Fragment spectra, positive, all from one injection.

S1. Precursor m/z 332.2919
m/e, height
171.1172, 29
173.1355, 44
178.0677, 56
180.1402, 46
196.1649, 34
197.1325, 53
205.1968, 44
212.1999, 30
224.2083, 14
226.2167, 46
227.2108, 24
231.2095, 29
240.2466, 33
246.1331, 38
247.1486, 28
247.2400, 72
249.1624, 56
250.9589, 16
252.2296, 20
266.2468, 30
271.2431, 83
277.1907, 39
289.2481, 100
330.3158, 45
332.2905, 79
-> Ion formula probably C20H39NNaO+. This ion alone may not settle the call. tR 8.8 min.

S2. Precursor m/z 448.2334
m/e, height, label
167.9939, 100, C7H6NS2+
168.9949, 11, 
169.9941, 6, 
182.0079, 5, 
195.1117, 5, 
199.1463, 5, 
211.1221, 3, 
222.1355, 4, 
232.0238, 8, C12H10NS2+
236.1441, 7, C17H18N+
237.1475, 4, 
245.2265, 11, C18H29+
250.1558, 3, 
263.2379, 7, C18H31O+
265.1978, 4, C17H29S+
279.1757, 20, 
279.1933, 16, 
280.1794, 8, 
408.3235, 11, 
430.1691, 6, 
432.1810, 37, 
433.1867, 11, 
445.3616, 5, 
-> Ion C25H38NO2S2+, likely [M+H]+ of C25H37NO2S2; structure open. A better scan would help confirm this. Confidence 0.73. tR 9.0 min.
Candidates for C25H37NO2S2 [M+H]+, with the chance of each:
CCCCCCC(O)CC=CCCCCCCCC(=O)Sc1nc2ccccc2s1 (in silico): 0.14
something else: 0.86

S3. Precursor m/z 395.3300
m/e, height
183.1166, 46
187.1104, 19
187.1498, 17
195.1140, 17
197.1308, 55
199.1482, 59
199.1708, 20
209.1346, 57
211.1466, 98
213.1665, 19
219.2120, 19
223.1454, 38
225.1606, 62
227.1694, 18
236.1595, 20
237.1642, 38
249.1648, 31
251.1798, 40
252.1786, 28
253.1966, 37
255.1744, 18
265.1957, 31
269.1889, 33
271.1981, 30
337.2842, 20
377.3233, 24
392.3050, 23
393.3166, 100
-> Ion formula probably C28H43O+. tR 8.9 min.

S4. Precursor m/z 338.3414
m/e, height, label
256.2629, 100, C16H34NO+ (C6H10 lost)
257.2665, 17, 
338.3410, 11, C22H44NO+ (precursor)
-> Likely N-cyclohexylhexadecanamide, CCCCCCCCCCCCCCCC(=O)NC1CCCCC1 or a close isomer (C22H43NO, [M+H]+). Class: Fatty Acyls. Confidence 0.74. tR 9.0 min.
Candidates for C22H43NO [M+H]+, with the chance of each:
N-cyclohexylhexadecanamide, CCCCCCCCCCCCCCCC(=O)NC1CCCCC1: 0.74
something else: 0.26

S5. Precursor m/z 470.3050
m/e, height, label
265.1583, 100, C19H21O+
266.1619, 21, 
343.2054, 54, C25H27O+
344.2091, 12, 
-> Ion formula probably C32H40NO2+. Confidence 0.54. tR 8.5 min.

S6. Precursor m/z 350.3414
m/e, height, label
177.1645, 3, C13H21+
181.1607, 3, 
182.1524, 2, 
184.1711, 3, 
184.2034, 1, 
191.1794, 3, C14H23+
196.1744, 2, 
198.1838, 3, 
210.1850, 2, C13H24NO+
212.2007, 2, C13H26NO+
224.1984, 2, 
224.2383, 1, 
226.2230, 1, 
226.2529, 5, C15H32N+
227.2546, 1, 
233.2264, 19, C17H29+
234.2303, 3, 
238.2222, 1, 
250.2521, 3, C17H32N+
251.2354, 11, 
252.2384, 3, 
268.2635, 30, C17H34NO+ (C6H10 lost)
269.2645, 6, 
294.2765, 2, 
303.3005, 1, 
330.2216, 4, 
331.2231, 1, 
350.3413, 100, C23H44NO+ (precursor)
-> Ion C23H44NO+, likely [M+H]+ of C23H43NO; structure open. Confidence 0.83. tR 8.9 min.

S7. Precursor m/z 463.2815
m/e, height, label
215.0846, 2, C17H11+
216.0916, 5, 
217.1086, 2, 
218.1029, 2, 
229.1012, 2, C18H13+
231.1163, 16, C18H15+
232.1208, 5, 
233.1304, 2, 
243.1160, 2, C19H15+
355.2232, 47, C21H32NaO3+
356.2280, 10, 
448.1777, 2, 
460.3969, 3, 
461.3056, 1, 
461.3806, 1, 
463.2804, 100, C28H40NaO4+ (precursor)
-> Ion C28H40NaO4+, likely [M+Na]+ of C28H40O4; structure open. A better scan would help confirm this. Confidence 0.70. tR 8.5 min.
Candidates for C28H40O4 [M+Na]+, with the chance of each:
Jiangxienone, CC(C)C(C)C=CC(C)C1CCC2C(=CC(=O)OC3(C)CCC=CC3=O)C(=O)CCC21C: 0.30
something else: 0.70

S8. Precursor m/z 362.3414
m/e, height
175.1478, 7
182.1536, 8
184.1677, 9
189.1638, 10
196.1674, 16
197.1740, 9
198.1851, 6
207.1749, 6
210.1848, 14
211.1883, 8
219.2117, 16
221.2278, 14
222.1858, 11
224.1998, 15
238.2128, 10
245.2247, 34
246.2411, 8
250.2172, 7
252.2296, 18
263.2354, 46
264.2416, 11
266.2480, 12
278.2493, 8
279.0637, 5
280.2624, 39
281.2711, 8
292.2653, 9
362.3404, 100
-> Composition C24H44NO+; not identified further. A better scan would help confirm this. tR 8.8 min.

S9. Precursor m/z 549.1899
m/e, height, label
167.9951, 20, 
168.9935, 6, 
169.9908, 8, C6H4NO3S+
184.0412, 39, 
185.0442, 9, 
189.0542, 5, C11H9O3+
206.0059, 9, 
210.0564, 5, 
224.0179, 14, 
227.1807, 6, 
228.0696, 91, C10H14NO3S+
229.0707, 13, 
229.1027, 9, 
231.1196, 6, C15H19S+
235.1292, 5, C10H23N2S2+
349.3389, 5, 
377.0470, 43, 
378.0472, 11, 
378.1635, 6, 
379.0669, 9, 
383.2254, 6, 
395.0544, 100, C17H19N2O3S3+
396.0592, 20, 
397.0566, 15, 
431.3465, 5, 
469.1979, 6, C26H33N2O2S2+ (CH4O2S lost)
491.3733, 18, 
547.4295, 13, 
-> Ion formula probably C27H37N2O4S3+. Confidence 0.58. tR 8.4 min.

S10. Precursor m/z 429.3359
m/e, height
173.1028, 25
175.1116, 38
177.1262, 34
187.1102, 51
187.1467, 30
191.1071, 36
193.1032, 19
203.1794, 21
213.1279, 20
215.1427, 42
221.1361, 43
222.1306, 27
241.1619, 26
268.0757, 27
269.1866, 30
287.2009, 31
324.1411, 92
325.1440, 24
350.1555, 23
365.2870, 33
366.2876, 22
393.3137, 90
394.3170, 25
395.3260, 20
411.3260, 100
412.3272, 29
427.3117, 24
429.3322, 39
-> Composition C28H45O3+; not identified further. tR 8.9 min.

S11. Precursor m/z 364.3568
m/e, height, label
177.1645, 3, C13H21+
184.1671, 5, 
191.1779, 8, 
193.1652, 2, 
196.1692, 3, C12H22NO+
210.1860, 3, C13H24NO+
212.2135, 3, 
224.1968, 4, 
226.2196, 8, 
231.0973, 2, 
238.2188, 4, 
245.2255, 3, 
247.2421, 13, C18H31+
248.2425, 4, 
252.2307, 10, C16H30NO+
263.2373, 3, C18H31O+
265.2518, 9, C18H33O+ (C6H13N lost)
266.2481, 4, C17H32NO+ (C7H14 lost)
280.2619, 18, C18H34NO+ (C6H12 lost)
281.2676, 5, 
282.2780, 30, C18H36NO+ (C6H10 lost)
283.2832, 4, 
294.2768, 4, 
308.2932, 4, C20H38NO+ (C4H8 lost)
309.2938, 4, 
317.3171, 3, 
362.3456, 9, 
364.3572, 100, C24H46NO+ (precursor)
-> Ion formula probably C24H46NO+. Confidence 0.84. tR 9.2 min.

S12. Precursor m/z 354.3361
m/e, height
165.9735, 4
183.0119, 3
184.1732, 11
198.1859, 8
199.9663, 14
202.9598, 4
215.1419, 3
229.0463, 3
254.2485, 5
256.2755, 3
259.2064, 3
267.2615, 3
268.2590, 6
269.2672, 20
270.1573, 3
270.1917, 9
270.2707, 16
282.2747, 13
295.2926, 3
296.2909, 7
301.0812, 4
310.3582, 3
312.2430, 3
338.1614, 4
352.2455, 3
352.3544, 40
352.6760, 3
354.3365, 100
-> Ion formula probably C22H44NO2+. tR 9.2 min.

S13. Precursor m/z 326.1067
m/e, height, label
165.9795, 6, 
166.9855, 8, 
168.9799, 4, 
199.9660, 100, C7H6NS3+
200.9688, 13, 
201.9615, 9, 
242.2478, 20, 
243.2498, 4, 
-> Ion formula probably C16H24NS3+. Confidence 0.53. tR 8.9 min.

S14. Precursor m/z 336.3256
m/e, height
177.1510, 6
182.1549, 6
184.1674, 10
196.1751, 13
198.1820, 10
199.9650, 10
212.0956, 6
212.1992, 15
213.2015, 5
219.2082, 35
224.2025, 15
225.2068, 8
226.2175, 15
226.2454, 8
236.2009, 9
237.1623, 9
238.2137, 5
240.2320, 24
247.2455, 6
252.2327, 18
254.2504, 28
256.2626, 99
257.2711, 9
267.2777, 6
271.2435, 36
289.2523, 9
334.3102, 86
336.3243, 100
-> Composition C22H42NO+; not identified further. A better scan would help confirm this. tR 8.9 min.

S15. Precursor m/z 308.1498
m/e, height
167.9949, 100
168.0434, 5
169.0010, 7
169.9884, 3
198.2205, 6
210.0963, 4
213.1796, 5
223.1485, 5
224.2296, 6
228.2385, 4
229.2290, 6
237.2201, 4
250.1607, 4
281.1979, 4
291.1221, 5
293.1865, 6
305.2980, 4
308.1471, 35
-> Ion formula probably C17H26NS2+. A better scan would help confirm this. tR 9.2 min.

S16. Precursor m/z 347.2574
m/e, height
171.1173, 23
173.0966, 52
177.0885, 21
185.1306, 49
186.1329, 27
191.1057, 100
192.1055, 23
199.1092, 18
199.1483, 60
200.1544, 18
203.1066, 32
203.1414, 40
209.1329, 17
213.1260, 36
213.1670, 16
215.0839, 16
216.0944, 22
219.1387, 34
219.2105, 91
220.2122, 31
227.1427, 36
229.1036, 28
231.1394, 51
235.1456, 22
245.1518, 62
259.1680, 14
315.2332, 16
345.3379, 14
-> Composition C22H35O3+; not identified further. tR 8.6 min.

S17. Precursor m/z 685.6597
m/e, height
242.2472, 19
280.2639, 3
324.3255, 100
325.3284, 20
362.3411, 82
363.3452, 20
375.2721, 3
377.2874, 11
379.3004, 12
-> Formula candidates: C45H85N2O2+ (56% of fragment height). Assuming C45H85N2O2+: fragments: 362.3411 C24H44NO+, 324.3255 C21H42NO+, 242.2472 C15H32NO+. tR 8.8 min.

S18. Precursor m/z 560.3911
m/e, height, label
168.9967, 2, 
190.1206, 4, C10H17NNaO+
205.1702, 2, 
209.1147, 3, C10H18NaO3+
216.0958, 3, 
236.1276, 22, C13H18NO3+
237.1307, 8, 
254.1351, 5, C11H21NNaO4+
255.2134, 2, 
260.1283, 3, C15H18NO3+
276.1179, 2, 
278.1349, 3, C13H21NNaO4+
305.1675, 2, 
336.1412, 3, C15H23NNaO6+
388.2428, 11, 
389.2508, 3, 
419.1629, 2, 
446.2443, 2, 
448.2643, 24, 
449.2757, 7, C23H40NNaO6+•
450.2917, 2, 
459.3447, 2, 
500.3713, 36, C29H51NNaO4+ (C2H4O2 lost)
501.3743, 9, 
502.3722, 2, 
557.4413, 2, 
558.4012, 3, 
560.3895, 100, C31H55NNaO6+ (precursor)
-> Ion C31H55NNaO6+, likely [M+Na]+ of C31H55NO6; structure open. Confidence 0.79. tR 9.3 min.

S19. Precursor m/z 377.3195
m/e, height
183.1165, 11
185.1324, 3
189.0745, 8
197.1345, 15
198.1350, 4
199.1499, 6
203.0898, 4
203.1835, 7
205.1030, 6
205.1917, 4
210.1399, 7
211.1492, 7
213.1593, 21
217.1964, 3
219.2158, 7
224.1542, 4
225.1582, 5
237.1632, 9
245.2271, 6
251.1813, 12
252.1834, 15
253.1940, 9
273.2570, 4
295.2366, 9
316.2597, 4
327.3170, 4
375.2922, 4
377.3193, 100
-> Ion formula probably C28H41+. A better scan would help confirm this. tR 8.8 min.

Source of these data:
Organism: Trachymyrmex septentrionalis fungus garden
Instrument: maXis
Extract: dichloromethane/methanol
Method: C18 reversed phase, ESI, maXis Q-TOF
Material: fungus garden
Study: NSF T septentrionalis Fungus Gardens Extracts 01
